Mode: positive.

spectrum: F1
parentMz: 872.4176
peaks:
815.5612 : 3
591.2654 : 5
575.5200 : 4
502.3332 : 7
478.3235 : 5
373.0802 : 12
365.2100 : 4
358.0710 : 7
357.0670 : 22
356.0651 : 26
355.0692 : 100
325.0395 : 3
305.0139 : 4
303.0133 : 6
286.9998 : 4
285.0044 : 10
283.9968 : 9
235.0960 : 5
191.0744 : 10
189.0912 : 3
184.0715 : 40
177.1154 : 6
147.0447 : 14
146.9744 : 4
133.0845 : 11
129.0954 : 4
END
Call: Likely siloxane background ion. (p = 0.95). Observed at 8.1 min.

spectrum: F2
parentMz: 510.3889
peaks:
510.3892 : 24 C26H57NO6P+ (precursor)
508.3718 : 4
507.3692 : 4
502.3269 : 4
479.3400 : 4
478.3324 : 12
419.2481 : 6
355.2127 : 4
340.2485 : 2
339.2521 : 4
339.2121 : 2
338.2106 : 5
337.1986 : 13
335.1830 : 3
332.2484 : 3
331.2219 : 3
319.1990 : 5
303.1892 : 2
229.0425 : 2
185.0764 : 6
184.0728 : 100
163.0123 : 3
140.0698 : 8 C7H10NO2+
124.9989 : 20 C2H6O4P+
105.1107 : 8
104.1062 : 75 C5H14NO+
95.0824 : 3
86.0946 : 8
END
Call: Likely the lipid LPC O-18:0 (C26H56NO6P, [M+H]+). (p = 0.74). Observed at 7.5 min.

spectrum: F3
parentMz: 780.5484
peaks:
780.5497 : 13 C42H80NNaO8P+ (precursor)
723.4902 : 3
722.4717 : 4
721.4726 : 11 C39H71NaO8P+ loss of C3H9N
599.4969 : 4
598.4866 : 6
597.4810 : 17
576.5023 : 2
575.5029 : 5 C37H67O4+
185.0758 : 3
184.0721 : 100
147.0458 : 2
146.9810 : 25 C2H5NaO4P+
END
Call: Best ion formula, uncertain: C42H80NNaO8P+. (p = 0.62). Observed at 7.7 min.

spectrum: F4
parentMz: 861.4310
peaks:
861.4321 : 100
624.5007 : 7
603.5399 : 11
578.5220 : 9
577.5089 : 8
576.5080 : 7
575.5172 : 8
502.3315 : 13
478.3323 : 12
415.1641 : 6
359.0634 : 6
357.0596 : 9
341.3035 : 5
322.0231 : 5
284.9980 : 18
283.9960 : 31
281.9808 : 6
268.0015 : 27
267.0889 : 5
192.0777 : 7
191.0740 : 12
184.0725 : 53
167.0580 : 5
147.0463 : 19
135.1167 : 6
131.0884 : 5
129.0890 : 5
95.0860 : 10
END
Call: By mass alone: 135.1167 C10H15+, 95.0860 C7H11+. No confident formula. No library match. Observed at 8.1 min.

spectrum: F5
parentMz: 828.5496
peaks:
828.5505 : 30 C46H80NNaO8P+ (precursor)
773.5007 : 4
771.4965 : 6
770.4844 : 19
769.4813 : 41
650.5093 : 3
649.5200 : 11 C43H69O4+ loss of C3H11NNaO4P
648.5098 : 2
647.4890 : 8
646.4893 : 31
645.4850 : 56
624.5073 : 5
623.5011 : 14
513.2286 : 2
506.3560 : 2
502.3228 : 3
305.9781 : 3
239.2377 : 3
221.1307 : 3
191.1206 : 3
185.0781 : 5
184.0724 : 100
164.9901 : 5
146.9809 : 51 C2H5NaO4P+
135.1151 : 2
119.0874 : 3
102.0920 : 2
86.0967 : 9 C5H12N+
END
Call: Best ion formula, uncertain: C46H80NNaO8P+. Class: Glycerophospholipids. (p = 0.89). Observed at 7.9 min.

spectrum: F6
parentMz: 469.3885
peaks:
433.3681 : 13 C28H49O3+ loss of 2 H2O
416.3652 : 24 C28H48O2+•
415.3564 : 100 C28H47O2+ loss of 3 H2O
397.3442 : 15 C28H45O+ loss of H8O4
291.2289 : 63
263.2407 : 17
245.2218 : 14
207.1761 : 14
191.1759 : 12
189.1649 : 17
179.1421 : 14 C12H19O+
177.1657 : 15
175.1475 : 13 C13H19+
163.1467 : 16 C12H19+
151.1127 : 12
149.1307 : 15 C11H17+
147.1163 : 14 C11H15+
145.1025 : 17
139.1100 : 13 C9H15O+
135.1180 : 23
133.1007 : 20 C10H13+
123.1146 : 13
121.1006 : 15 C9H13+
119.0837 : 17
109.1010 : 30 C8H13+
107.0841 : 20 C8H11+
95.0863 : 21
93.0693 : 15 C7H9+
END
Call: Best ion formula, uncertain: C28H53O5+. This scan alone may not settle the call. (p = 0.67). Observed at 8.3 min.

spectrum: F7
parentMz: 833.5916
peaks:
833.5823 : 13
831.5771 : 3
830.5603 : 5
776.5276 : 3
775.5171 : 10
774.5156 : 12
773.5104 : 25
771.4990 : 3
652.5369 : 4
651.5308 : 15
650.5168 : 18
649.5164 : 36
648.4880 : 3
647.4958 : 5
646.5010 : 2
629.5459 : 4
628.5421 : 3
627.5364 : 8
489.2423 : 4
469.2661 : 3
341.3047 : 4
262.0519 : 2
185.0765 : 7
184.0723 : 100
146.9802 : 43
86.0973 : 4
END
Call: A weak lead: PC 40:7, C48H82NO8P, [M+H]+. The selected precursor is its M+1 isotope peak. (p = 0.63). Observed at 8.2 min.

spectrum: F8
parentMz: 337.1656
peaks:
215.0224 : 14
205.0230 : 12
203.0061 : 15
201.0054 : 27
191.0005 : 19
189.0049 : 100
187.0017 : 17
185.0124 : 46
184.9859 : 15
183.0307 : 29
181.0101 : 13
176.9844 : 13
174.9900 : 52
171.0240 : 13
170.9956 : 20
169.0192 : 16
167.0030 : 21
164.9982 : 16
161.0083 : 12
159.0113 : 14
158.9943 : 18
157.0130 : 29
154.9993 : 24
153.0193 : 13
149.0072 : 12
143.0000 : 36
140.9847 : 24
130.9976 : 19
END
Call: Likely metal adduct ion. (p = 0.72). Observed at 7.9 min.

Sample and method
Organism: Homo sapiens
MS platform: maXis
This injection: material: plasma
Data set: S aureus infection biomarkers
Repository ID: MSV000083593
